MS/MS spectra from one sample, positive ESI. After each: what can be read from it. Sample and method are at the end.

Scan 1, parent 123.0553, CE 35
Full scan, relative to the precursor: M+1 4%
<80.0501, 11.3> = C5H6N+ (loss of HNCO)
<81.0705, 2.5>
<95.0492, 1.3>
<95.0860, 1.7>
<96.0448, 3.3> = C5H6NO+ (loss of HCN)
<106.0290, 2.4> = C6H4NO+ (loss of NH3)
<123.0554, 100.0> = precursor
-> [M+H]+ of C6H6N2O; probably Nicotinamide, NC(=O)c1cccnc1 or a near isomer. Retention time: 7.7 min.
Possible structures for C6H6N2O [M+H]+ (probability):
  Nicotinamide, NC(=O)c1cccnc1: 46%
  not listed: 54%

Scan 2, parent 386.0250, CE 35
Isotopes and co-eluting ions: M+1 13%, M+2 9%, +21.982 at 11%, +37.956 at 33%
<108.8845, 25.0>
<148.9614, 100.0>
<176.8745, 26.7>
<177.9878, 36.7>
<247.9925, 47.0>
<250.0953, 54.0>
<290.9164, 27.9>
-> Likely inorganic or metal-containing ion. Retention time: 6.8 min.

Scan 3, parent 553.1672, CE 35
<66.0007, 5.7>
<86.0969, 15.1> = C5H12N+
<104.1072, 100.0> = C5H14NO+
<114.9515, 5.9>
<176.8754, 17.4>
<190.8438, 6.0>
<190.8610, 6.7>
<236.9919, 38.9>
<296.0653, 29.8>
-> Ion formula probably C16H40KN2O12P2+. This ion alone may not settle the call. Retention time: 7.2 min.

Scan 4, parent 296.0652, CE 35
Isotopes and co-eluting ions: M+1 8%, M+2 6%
<71.0735, 1.1>
<86.0969, 24.3> = C5H12N+
<104.1073, 100.0> = C5H14NO+ choline
<236.9922, 12.5> = C5H11KO6P+ from *CCOP(=O)([O-])OCC(O)CO
<296.0656, 3.5> = precursor
-> Likely Glycero-3-phosphocholine, C[N+](C)(C)CCOP(=O)([O-])OCC(O)CO (C8H20NO6P, [M+K]+). Retention time: 7.0 min.
Possible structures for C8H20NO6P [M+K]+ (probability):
  Glycero-3-phosphocholine, C[N+](C)(C)CCOP(=O)([O-])OCC(O)CO: 87%
  not listed: 13%

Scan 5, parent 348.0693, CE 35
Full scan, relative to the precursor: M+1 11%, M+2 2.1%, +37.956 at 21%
<97.0288, 8.0> = C5H5O2+
<136.0617, 100.0> = C5H6N5+
-> Tentatively adenosine 5'-monophosphate, Nc1ncnc2c1ncn2C1OC(COP(=O)(O)O)C(O)C1O or a related isomer (C10H14N5O7P, [M+H]+). Retention time: 7.0 min.
Possible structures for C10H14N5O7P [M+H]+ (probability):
  adenosine 5'-monophosphate, Nc1ncnc2c1ncn2C1OC(COP(=O)(O)O)C(O)C1O: 44%
  2'-Adenylic acid, Nc1ncnc2c1ncn2C1OC(CO)C(O)C1OP(=O)(O)O: 12%
  7-(5-O-phosphono-ribofuranosyl)-7H-purin-2-amine, N=c1nc2ncn(C3OC(COP(=O)(O)O)C(O)C3O)c2c[nH]1: 4%
  3'-AMP, Nc1ncnc2c1ncn2C1OC(CO)C(OP(=O)(O)O)C1O: 4%
  not listed: 36%

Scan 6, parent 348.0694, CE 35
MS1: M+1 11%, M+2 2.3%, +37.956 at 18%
<97.0288, 7.9> = C5H5O2+
<136.0617, 100.0> = C5H6N5+
-> Tentatively adenosine 5'-monophosphate, Nc1ncnc2c1ncn2C1OC(COP(=O)(O)O)C(O)C1O or a related isomer (C10H14N5O7P, [M+H]+). Retention time: 6.6 min.
Possible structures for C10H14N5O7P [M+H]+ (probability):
  adenosine 5'-monophosphate, Nc1ncnc2c1ncn2C1OC(COP(=O)(O)O)C(O)C1O: 44%
  2'-Adenylic acid, Nc1ncnc2c1ncn2C1OC(CO)C(O)C1OP(=O)(O)O: 12%
  3'-AMP, Nc1ncnc2c1ncn2C1OC(CO)C(OP(=O)(O)O)C1O: 4%
  not listed: 40%

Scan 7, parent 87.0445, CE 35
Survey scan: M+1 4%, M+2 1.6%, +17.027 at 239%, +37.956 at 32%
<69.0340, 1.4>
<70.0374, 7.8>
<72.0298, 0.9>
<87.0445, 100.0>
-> Ion formula probably C4H7O2+. Retention time: 7.6 min.

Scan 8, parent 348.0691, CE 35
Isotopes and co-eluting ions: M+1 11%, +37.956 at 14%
<97.0287, 8.1> = C5H5O2+
<120.0441, 1.9>
<136.0617, 100.0> = C5H6N5+ protonated adenine
<171.1290, 1.8>
<194.0604, 1.8>
<326.8777, 1.8>
<328.7758, 1.6>
<334.7468, 2.0>
-> Likely adenosine 5'-monophosphate, Nc1ncnc2c1ncn2C1OC(COP(=O)(O)O)C(O)C1O (C10H14N5O7P, [M+H]+). Class: Purine nucleotides. Retention time: 7.4 min.
Possible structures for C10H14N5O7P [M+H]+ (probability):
  adenosine 5'-monophosphate, Nc1ncnc2c1ncn2C1OC(COP(=O)(O)O)C(O)C1O: 87%
  not listed: 13%

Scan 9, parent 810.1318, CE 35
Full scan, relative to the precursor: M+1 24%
<136.0621, 38.0> = C5H6N5+ protonated adenine
<159.0599, 34.4>
<171.0010, 26.8>
<176.8750, 29.9>
<201.0690, 48.7>
<303.1381, 100.0>
-> Likely Acetyl-CoA, CC(=O)SCCNC(=O)CCNC(=O)C(O)C(C)(C)COP(=O)(O)OP(=O)(O)OCC1OC(n2cnc3c(N)ncnc32)C(O)C1OP(=O)(O)O (C23H38N7O17P3S, [M+H]+). Retention time: 6.6 min.
Possible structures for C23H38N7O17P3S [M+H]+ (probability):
  Acetyl-CoA, CC(=O)SCCNC(=O)CCNC(=O)C(O)C(C)(C)COP(=O)(O)OP(=O)(O)OCC1OC(n2cnc3c(N)ncnc32)C(O)C1OP(=O)(O)O: 79%
  not listed: 21%

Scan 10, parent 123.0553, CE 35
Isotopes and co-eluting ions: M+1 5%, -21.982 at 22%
<80.0500, 10.3> = C5H6N+ (loss of HNCO)
<96.0448, 3.4> = C5H6NO+ (loss of HCN)
<106.0289, 1.4> = C6H4NO+ (loss of NH3)
<123.0554, 100.0> = precursor
-> [M+H]+ of C6H6N2O; best candidate, uncertain: Nicotinamide, NC(=O)c1cccnc1. Retention time: 6.9 min.
Possible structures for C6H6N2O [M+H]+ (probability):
  Nicotinamide, NC(=O)c1cccnc1: 54%
  not listed: 46%

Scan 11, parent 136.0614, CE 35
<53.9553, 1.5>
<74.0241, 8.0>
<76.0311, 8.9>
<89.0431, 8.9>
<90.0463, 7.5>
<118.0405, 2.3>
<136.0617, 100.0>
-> Ion formula probably C5H6N5+. Possibly formed in the source. The spectrum may be mixed. Retention time: 7.4 min.

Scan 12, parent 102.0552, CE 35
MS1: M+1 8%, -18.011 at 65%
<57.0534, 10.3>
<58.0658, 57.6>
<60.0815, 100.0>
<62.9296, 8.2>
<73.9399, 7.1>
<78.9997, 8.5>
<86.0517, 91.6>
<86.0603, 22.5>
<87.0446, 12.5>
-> Ion formula probably C4H8NO2+. This scan alone may not settle the call. Some main peaks are unassigned, so the spectrum may be mixed. Retention time: 7.3 min.

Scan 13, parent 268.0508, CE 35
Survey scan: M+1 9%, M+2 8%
<104.9913, 1.9>
<164.9883, 88.5> = C5H6KN2S+
<180.9831, 100.0> = C5H6KN2OS+ (loss of C4H9NO)
<194.0149, 55.1> = C6H9KN3S+ (loss of C3H6O2)
<208.0304, 49.6> = C7H11KN3S+ (loss of C2H4O2)
<208.9781, 5.6> = C6H6KN2O2S+ from *C(Cc1cnc([S-])[nH]1)C(=O)O
<224.0620, 8.5> = C8H15KN3S+ (loss of CO2)
<241.9146, 1.7>
<268.0515, 21.7> = precursor
-> Likely Ergothioneine, C[N+](C)(C)C(Cc1cnc([S-])[nH]1)C(=O)O (C9H15N3O2S, [M+K]+). Class: Carboxylic acids and derivatives. This ion alone may not settle the call. Retention time: 7.2 min.

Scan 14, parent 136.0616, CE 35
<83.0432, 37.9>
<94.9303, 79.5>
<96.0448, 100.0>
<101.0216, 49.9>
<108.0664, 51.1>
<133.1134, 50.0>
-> Ion formula probably C5H6N5+. This scan alone may not settle the call. Some main peaks are unassigned, so the spectrum may be mixed. The spectrum may be mixed. Retention time: 7.7 min.

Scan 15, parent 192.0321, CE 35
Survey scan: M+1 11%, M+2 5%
<58.9957, 7.0> = C2H3S+
<76.0224, 1.1>
<86.9904, 14.7> = C3H3OS+
<88.0398, 33.0> = C3H6NO2+
<100.0219, 34.8> = C4H6NS+ (loss of C2H4O4)
<101.0060, 1.9>
<105.0007, 20.2> = C3H5O2S+ (loss of C3H5NO2)
<128.0164, 1.9>
<129.0008, 3.1>
<146.0269, 100.0> = C5H8NO2S+ (loss of CH2O2)
<147.0112, 1.7>
<175.0064, 4.7> = C6H7O4S+ (loss of NH3)
<192.0323, 5.1> = precursor
-> [M+H]+ of C6H9NO4S; best candidate, uncertain: 2-methyl-1,3-thiazolidine-2,4-dicarboxylic acid, CC1(C(=O)O)NC(C(=O)O)CS1. Class: Carboxylic acids and derivatives. Retention time: 7.6 min.
Possible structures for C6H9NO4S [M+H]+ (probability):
  2-methyl-1,3-thiazolidine-2,4-dicarboxylic acid, CC1(C(=O)O)NC(C(=O)O)CS1: 50%
  2-(carboxymethyl)-1,3-thiazolidine-4-carboxylic acid, O=C(O)CC1NC(C(=O)O)CS1: 8%
  2-methyl-1,3-thiazolidine-2,5-dicarboxylic acid, CC1(C(=O)O)NCC(C(=O)O)S1: 5%
  thiomorpholine-3,5-dicarboxylic acid, O=C(O)C1CSCC(C(=O)O)N1: 4%
  not listed: 33%

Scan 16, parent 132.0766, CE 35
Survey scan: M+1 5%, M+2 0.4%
<87.0557, 3.3>
<90.0554, 100.0> = C3H8NO2+ (loss of CH2N2)
<114.0663, 2.7>
<115.0505, 1.4>
<132.0768, 74.2> = precursor
-> Likely Creatine, CN(CC(=O)O)C(=N)N (C4H9N3O2, [M+H]+). Class: Carboxylic acids and derivatives. Retention time: 7.3 min.
Possible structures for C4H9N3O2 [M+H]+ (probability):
  Creatine, CN(CC(=O)O)C(=N)N: 86%
  not listed: 14%

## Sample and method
Organism: Mus musculus
Mass spectrometer: Thermo Q Exactive Orbitrap
Method: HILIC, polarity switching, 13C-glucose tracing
Genotype: wild type
Material: placenta
This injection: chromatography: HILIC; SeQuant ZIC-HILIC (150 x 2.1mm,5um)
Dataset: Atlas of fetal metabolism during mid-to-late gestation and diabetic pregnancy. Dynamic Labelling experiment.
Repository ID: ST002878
